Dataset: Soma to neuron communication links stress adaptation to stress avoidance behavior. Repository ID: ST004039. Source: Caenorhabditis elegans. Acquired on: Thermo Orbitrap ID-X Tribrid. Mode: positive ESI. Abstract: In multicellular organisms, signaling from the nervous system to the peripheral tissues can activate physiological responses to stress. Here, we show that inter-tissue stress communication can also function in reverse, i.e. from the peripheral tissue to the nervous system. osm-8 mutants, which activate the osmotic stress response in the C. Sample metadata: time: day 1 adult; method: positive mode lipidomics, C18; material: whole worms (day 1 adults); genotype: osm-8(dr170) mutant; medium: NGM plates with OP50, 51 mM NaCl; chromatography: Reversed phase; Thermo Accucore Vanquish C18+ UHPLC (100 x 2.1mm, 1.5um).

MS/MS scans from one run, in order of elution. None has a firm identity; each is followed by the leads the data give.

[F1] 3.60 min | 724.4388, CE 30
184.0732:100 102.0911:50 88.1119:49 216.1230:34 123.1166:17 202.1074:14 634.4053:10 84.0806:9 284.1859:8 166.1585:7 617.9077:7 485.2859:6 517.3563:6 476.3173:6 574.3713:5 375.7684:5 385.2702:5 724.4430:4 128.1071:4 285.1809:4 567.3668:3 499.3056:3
By mass alone: 166.1585 C11H20N+, 123.1166 C9H15+, 102.0911 C5H12NO+, 88.1119 C5H14N+, 84.0806 C5H10N+. The spectrum may be mixed.

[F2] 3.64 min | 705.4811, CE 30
184.0731:100[C5H15NO4P+] 185.0770:7 705.4785:5[precursor] 184.0519:4 646.4083:3 86.0963:3 136.8409:2
Ion formula probably C36H70N2O9P+. Another ion of the same compound would help confirm this. (p = 0.89)

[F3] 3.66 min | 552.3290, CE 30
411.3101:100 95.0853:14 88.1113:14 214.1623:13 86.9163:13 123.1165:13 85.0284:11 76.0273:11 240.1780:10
Neutral losses: C2H8NO4P to 411.3101. By mass alone: 123.1165 C9H15+, 95.0853 C7H11+, 85.0284 C4H5O2+.

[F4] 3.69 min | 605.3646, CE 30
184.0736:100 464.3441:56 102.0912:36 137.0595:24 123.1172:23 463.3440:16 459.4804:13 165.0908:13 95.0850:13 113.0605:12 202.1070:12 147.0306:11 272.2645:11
Neutral losses: C2H8NO4P to 464.3441. By mass alone: 165.0908 C10H13O2+, 137.0595 C8H9O2+, 102.0912 C5H12NO+, 95.0850 C7H11+.

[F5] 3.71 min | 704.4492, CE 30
184.0732:100[C5H15NO4P+] 704.4475:4[precursor] 86.0964:3
C36H67NO10P+; most likely C36H66NO10P as [M+H]+. No structure assigned. (p = 0.83)

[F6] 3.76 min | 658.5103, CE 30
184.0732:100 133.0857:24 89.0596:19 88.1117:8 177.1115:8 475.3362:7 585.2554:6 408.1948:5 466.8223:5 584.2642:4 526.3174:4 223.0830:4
By mass alone: 133.0857 C6H13O3+, 89.0596 C4H9O2+, 88.1117 C5H14N+. Possible markers: 133.0857 (polyethylene glycol unit), 89.0596 (polyethylene glycol unit). The spectrum may be mixed.

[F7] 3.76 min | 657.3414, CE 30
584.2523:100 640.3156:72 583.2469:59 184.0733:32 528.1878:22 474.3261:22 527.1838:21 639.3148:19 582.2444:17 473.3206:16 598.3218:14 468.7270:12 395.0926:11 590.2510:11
Candidate ion formulas, none certain: C41H45N4O4+ (score 0.09, explains 67%).

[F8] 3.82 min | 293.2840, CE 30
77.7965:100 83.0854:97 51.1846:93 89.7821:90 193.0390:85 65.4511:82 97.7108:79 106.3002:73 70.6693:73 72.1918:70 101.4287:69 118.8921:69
Ion formula probably C20H37O+. Another ion of the same compound would help confirm this. Much of the strong signal is not assigned to this ion.

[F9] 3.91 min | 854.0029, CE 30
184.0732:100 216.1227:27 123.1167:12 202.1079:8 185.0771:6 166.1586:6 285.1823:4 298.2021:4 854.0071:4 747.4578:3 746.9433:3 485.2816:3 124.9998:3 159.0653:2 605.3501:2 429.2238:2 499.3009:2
By mass alone: 166.1586 C11H20N+, 123.1167 C9H15+. The spectrum may be mixed.

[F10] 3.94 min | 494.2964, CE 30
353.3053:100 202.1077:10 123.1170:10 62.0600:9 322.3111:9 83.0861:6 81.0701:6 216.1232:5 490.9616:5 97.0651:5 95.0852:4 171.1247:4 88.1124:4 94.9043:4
Candidate ion formulas, none certain: C23H44NO10+ (score 0.65, explains 77%). Assuming C23H44NO10+: fragments: 353.3053 C22H41O3+, 216.1232 C10H18NO4+, 202.1077 C9H16NO4+, 123.1170 C9H15+, 97.0651 C6H9O+, 95.0852 C7H11+, 83.0861 C6H11+, 81.0701 C6H9+. The spectrum may be mixed.

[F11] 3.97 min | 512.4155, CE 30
133.0861:100[C6H13O3+] 89.0596:87[C4H9O2+] 412.3789:85[C25H50NO3+] 312.3289:46 88.1119:46 59.0604:40 327.2025:39 123.0805:38[C8H11O+] 177.1125:38[C8H17O4+] 453.0444:31 234.8675:30 59.9359:25
Ion formula probably C26H58NO8+. This spectrum alone may not be enough to confirm it. (p = 0.81) The spectrum may be mixed.

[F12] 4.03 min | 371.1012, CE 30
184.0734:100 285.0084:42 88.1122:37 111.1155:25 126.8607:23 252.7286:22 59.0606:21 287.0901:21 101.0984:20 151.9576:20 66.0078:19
By mass alone: 88.1122 C5H14N+, 59.0606 C2H7N2+. The spectrum may be mixed.

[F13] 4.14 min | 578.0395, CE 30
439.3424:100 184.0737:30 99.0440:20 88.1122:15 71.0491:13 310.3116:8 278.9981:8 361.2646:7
By mass alone: 99.0440 C5H7O2+, 88.1122 C5H14N+, 71.0491 C4H7O+. The spectrum may be mixed.

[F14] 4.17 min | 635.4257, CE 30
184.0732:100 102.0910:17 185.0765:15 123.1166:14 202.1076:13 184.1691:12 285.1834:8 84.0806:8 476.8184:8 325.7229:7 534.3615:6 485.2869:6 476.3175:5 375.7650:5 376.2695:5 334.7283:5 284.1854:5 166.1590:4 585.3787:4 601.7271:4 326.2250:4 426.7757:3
By mass alone: 123.1166 C9H15+, 102.0910 C5H12NO+, 84.0806 C5H10N+. The spectrum may be mixed.

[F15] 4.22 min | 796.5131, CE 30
184.0732:100[C5H15NO4P+] 86.0965:5[C5H12N+] 184.0521:5 164.1957:3 212.0149:2
Likely the lipid PS 37:5 (C43H74NO10P, [M+H]+). (p = 0.72)

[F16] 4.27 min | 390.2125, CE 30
149.0231:100[C8H5O3+] 88.1122:96 74.0966:58 78.8793:55 76.0894:45 103.0809:45 99.0437:45[C5H7O2+]
Ion formula probably C18H32NO8+. This spectrum alone may not be enough to confirm it. (p = 0.67) The spectrum may be mixed.

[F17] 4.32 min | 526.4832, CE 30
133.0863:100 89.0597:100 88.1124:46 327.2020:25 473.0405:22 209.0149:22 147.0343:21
By mass alone: 89.0597 C4H9O2+, 88.1124 C5H14N+. Possible markers: 89.0597 (polyethylene glycol unit). The spectrum may be mixed.

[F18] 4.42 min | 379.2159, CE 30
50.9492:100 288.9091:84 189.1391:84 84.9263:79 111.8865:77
Ion formula probably C17H32NO8+. The selected precursor is its M+1 isotope peak. The spectrum may be mixed.

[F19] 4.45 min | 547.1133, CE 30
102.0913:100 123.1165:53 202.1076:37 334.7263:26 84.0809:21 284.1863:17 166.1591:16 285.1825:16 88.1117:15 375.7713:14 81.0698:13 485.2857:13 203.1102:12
By mass alone: 166.1591 C11H20N+, 123.1165 C9H15+, 102.0913 C5H12NO+, 88.1117 C5H14N+, 84.0809 C5H10N+, 81.0698 C6H9+. Possible markers: 84.0809 (lysine or pipecolate immonium). The spectrum may be mixed.

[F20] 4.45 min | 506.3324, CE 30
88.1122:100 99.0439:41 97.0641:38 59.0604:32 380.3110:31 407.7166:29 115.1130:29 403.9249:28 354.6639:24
By mass alone: 99.0439 C5H7O2+, 88.1122 C5H14N+, 59.0604 C2H7N2+. The spectrum may be mixed.

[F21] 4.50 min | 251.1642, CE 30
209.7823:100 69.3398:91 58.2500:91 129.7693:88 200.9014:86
Ion formula probably C15H23O3+. Another ion of the same compound would help confirm this. Much of the strong signal is not assigned to this ion. The spectrum may be mixed.

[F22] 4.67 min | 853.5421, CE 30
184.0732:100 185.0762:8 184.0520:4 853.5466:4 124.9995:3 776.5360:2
Ion formula probably C46H79NO11P+. Class: Glycerophospholipids. The selected precursor is its M+1 isotope peak. (p = 0.79)
